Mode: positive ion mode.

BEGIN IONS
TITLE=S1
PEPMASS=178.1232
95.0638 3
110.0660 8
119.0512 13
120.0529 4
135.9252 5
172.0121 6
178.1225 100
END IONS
Ion formula C11H16NO+; adduct and structure open. This scan alone may not settle the call. RT = 692 s

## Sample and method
Mass spectrometer: maXis
Sample metadata: run type: pooled QC
Dataset: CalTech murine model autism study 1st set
